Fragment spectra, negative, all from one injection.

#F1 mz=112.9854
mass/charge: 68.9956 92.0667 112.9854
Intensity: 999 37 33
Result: Tentatively Trifluoroacetic acid, O=C(O)C(F)(F)F (C2HF3O2, [M-H]-). Estimated probability 0.62. RT = 534 s Energy setting: 77.
Peaks: m/z 68.9956 CF3- (CO2 lost); m/z 112.9854 C2F3O2- (precursor)
Ranked candidates for C2HF3O2 [M-H]-: Trifluoroacetic acid, O=C(O)C(F)(F)F 62%; 2,2-difluoro-2-hydroxyacetyl fluoride, O=C(F)C(O)(F)F 7%; 3,3,4-trifluorodioxetane, FC1OOC1(F)F 4%; none of these 27%

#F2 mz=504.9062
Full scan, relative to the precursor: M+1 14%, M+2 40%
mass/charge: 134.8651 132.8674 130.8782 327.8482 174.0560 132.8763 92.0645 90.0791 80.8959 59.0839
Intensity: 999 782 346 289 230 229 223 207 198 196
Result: Reads as inorganic or metal-containing ion. Estimated probability 0.65. RT = 521 s Energy setting: 77.

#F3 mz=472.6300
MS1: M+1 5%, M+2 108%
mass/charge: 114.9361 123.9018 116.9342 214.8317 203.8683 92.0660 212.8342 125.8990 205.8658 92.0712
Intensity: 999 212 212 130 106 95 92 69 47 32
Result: Reads as inorganic or metal-containing ion. Estimated probability 0.80. RT = 528 s Energy setting: 77.

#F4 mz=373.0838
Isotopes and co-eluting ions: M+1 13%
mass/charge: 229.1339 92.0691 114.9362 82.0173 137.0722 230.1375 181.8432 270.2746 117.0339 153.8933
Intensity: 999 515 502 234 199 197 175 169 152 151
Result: Ion formula probably C16H18N2NaO5S-. Another ion of the same compound would help confirm this. Some main peaks are unassigned, so the spectrum may be mixed. RT = 528 s Energy setting: 77.

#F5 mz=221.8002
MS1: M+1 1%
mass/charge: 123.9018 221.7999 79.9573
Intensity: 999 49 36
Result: Reads as inorganic or metal-containing ion. Estimated probability 0.80. RT = 519 s Energy setting: 77.

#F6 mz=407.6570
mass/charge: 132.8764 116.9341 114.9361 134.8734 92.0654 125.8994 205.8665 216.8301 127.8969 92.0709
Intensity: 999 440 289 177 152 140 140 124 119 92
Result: Reads as inorganic or metal-containing ion. Estimated probability 0.65. The spectrum may be mixed. RT = 521 s Energy setting: 77.

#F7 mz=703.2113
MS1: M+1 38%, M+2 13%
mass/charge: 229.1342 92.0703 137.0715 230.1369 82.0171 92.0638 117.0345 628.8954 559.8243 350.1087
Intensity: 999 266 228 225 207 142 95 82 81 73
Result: Ion formula probably C32H39N4O10S2-. Another ion of the same compound would help confirm this. Estimated probability 0.73. RT = 529 s Energy setting: 77.
Peaks: m/z 82.0171 C3H2N2O-•; m/z 92.0638 C7H8-•; m/z 117.0345 C8H5O-; m/z 137.0715 C7H9N2O-; m/z 229.1342 C14H17N2O-

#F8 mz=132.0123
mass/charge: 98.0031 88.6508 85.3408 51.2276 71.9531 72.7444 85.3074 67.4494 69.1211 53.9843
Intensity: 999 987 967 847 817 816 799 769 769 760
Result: Ion formula probably C4H6NO2S-. Some main peaks are unassigned, so the spectrum may be mixed. RT = 526 s Energy setting: 77.

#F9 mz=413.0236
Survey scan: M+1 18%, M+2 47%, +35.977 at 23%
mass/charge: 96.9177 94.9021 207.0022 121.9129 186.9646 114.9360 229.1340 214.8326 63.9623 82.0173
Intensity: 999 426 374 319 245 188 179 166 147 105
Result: Reads as inorganic or metal-containing ion. Estimated probability 0.80. RT = 528 s Energy setting: 77.

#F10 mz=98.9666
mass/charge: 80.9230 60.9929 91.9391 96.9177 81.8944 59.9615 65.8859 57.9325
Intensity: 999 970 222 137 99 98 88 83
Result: Reads as inorganic or metal-containing ion. Estimated probability 0.80. RT = 533 s Energy setting: 77.

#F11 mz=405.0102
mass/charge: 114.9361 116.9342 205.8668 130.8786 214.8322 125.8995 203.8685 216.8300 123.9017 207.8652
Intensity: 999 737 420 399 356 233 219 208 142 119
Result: Reads as inorganic or metal-containing ion. Estimated probability 0.65. The spectrum may be mixed. RT = 517 s Energy setting: 77.

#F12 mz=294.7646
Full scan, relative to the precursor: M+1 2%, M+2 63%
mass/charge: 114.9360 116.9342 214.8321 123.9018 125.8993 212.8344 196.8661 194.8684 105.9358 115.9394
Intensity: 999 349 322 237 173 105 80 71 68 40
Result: Reads as inorganic or metal-containing ion. Estimated probability 0.80. RT = 530 s Energy setting: 77.

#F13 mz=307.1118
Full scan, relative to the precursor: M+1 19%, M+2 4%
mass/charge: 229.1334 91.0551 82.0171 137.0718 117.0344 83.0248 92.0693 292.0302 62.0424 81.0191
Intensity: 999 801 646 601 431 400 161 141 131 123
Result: Tentatively benzylpenilloic acid, CC1(C)SC(CNC(=O)Cc2ccccc2)NC1C(=O)O (C15H20N2O3S, [M-H]-). Estimated probability 0.56. RT = 523 s Energy setting: 77.
Peaks: m/z 82.0171 C3H2N2O-•; m/z 83.0248 C3H3N2O-; m/z 91.0551 C7H7-; m/z 117.0344 C8H5O-; m/z 137.0718 C7H9N2O-; m/z 229.1334 C14H17N2O- (CH2O2S lost)
Ranked candidates for C15H20N2O3S [M-H]-: benzylpenilloic acid, CC1(C)SC(CNC(=O)Cc2ccccc2)NC1C(=O)O 56%; none of these 44%

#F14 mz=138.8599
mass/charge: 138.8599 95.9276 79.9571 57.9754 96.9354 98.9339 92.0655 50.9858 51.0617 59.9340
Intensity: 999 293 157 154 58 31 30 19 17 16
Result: Reads as inorganic or metal-containing ion. Estimated probability 0.80. RT = 530 s Energy setting: 77.

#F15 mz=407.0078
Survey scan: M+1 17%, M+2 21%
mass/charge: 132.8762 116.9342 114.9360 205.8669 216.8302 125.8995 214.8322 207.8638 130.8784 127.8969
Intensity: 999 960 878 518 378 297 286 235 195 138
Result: Reads as inorganic or metal-containing ion. Estimated probability 0.65. RT = 520 s Energy setting: 77.

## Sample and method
MS platform: Thermo Q Exactive Orbitrap
Study design: Ovarian cancer cell lines OVCAR-5 and CaOV3 and their carboplatin-resistant derivatives were compared by untargeted metabolomics to find features of chemoresistance. Media-only controls, extraction blanks and pooled QCs were also run.
Run type: pooled QC
Method: MS/MS negative mode
This injection: chromatography: HILIC; SeQuant ZIC-pHILIC (150 x 4.2 mm, 5 um); material: Cultured cells
Study: Chemoresistant Cancer Cell Lines are Characterized by Migratory, Amino Acid Metabolism, Protein Catabolism and IFN1 Signalling Perturbations
